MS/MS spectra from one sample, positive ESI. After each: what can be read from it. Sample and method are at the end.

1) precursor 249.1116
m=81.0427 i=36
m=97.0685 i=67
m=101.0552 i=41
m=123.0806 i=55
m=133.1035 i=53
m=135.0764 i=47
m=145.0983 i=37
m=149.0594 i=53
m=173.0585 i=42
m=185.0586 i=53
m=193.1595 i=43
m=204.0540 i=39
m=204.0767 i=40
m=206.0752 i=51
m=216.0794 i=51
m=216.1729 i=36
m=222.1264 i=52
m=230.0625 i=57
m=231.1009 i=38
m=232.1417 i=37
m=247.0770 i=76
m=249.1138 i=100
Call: Ion formula probably C14H17O4+. This scan alone may not settle the call. Much of the strong signal is not assigned to this ion. RT = 3.3 min

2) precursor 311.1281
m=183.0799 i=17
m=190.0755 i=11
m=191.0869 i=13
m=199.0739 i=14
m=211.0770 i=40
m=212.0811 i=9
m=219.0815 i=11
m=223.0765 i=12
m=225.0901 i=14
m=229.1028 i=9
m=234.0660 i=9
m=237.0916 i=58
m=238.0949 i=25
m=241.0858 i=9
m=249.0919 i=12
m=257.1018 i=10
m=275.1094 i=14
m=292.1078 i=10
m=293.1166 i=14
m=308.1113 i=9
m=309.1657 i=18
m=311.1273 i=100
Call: Ion formula probably C19H19O4+. This scan alone may not settle the call. RT = 3.3 min

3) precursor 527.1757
m=102.0931 i=7
m=150.0611 i=6
m=153.0582 i=10
m=166.9981 i=7
m=167.0367 i=7
m=167.0691 i=11
m=169.0571 i=7
m=181.0499 i=100 C9H9O4+
m=182.0571 i=10
m=185.0833 i=20
m=207.1639 i=7
m=221.1129 i=7
m=287.1490 i=8 C14H23O6+
m=293.1107 i=7
m=294.1100 i=7
m=325.0887 i=9
m=343.1057 i=19
m=379.1668 i=6
m=385.0073 i=7
m=387.1032 i=6
m=415.2643 i=7
m=521.5460 i=6
Call: Likely formula C24H30O13 ([M+H]+, ion C24H31O13+). This scan alone may not settle the call. Estimated probability 0.77. RT = 3.3 min.
Candidates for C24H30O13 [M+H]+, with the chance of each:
  COc1cc(C(=O)OCC2OC(Oc3cc(OC)c(OC)c(OC)c3)C(O)C(O)C2O)cc(OC)c1O: 0.16
  other: 0.84

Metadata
Organism or sample type: Homo sapiens
Instrument: maXis
Preparation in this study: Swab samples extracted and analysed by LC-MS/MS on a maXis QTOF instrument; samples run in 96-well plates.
Sample: material: skin of right hand
Data set: Amazon skin and environmental samples
Keywords: Amazon, skin, environment
